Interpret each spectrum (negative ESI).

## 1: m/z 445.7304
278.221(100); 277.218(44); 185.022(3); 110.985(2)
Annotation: Reads as multiply charged ion. Another ion of the same compound would help confirm this. Confidence 0.90. The spectrum may be mixed. It comes off at 446 s. CE 30.

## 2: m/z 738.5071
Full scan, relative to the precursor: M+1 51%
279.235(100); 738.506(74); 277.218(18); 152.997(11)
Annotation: Ion formula C41H73NO8P-; adduct and structure open. A better scan would help confirm this. It comes off at 536 s. CE 30.

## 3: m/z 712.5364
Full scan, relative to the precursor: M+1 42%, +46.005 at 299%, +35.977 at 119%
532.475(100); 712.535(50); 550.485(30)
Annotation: Ion C40H74NO9-, likely [M-H]- of C40H75NO9; structure open. Class: Sphingolipids. Confidence 0.72. It comes off at 640 s. CE 30.
Assigned peaks: 712.535: C40H74NO9- precursor; 532.475: C34H62NO3-

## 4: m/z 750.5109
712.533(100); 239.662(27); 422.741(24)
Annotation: A weak lead: HexCer 34:2;O3, C40H75NO9, [M+Cl]-. What was isolated is the M+2 isotope of that ion. Confidence 0.66. It comes off at 640 s. CE 30.

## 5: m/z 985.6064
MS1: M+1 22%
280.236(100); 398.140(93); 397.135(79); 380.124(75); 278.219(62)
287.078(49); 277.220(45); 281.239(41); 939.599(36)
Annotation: Best ion formula, uncertain: C55H86NO14-. What was isolated is the M+1 isotope of that ion. It comes off at 662 s. CE 30.

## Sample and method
Species: Ipomoea batatas
Acquired on: Shimadzu LCMS-9030
Preparation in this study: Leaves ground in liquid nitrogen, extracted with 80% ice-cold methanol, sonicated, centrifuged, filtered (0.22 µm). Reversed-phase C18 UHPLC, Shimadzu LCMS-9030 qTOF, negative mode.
Extract: 80% methanol
Strain: Bellevue
Method: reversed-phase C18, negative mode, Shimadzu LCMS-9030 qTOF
Material: leaves
Sample: chromatography: Reversed phase; Shim pack Velox C18 (100 x 2.1 mm, 2.7 um)
Data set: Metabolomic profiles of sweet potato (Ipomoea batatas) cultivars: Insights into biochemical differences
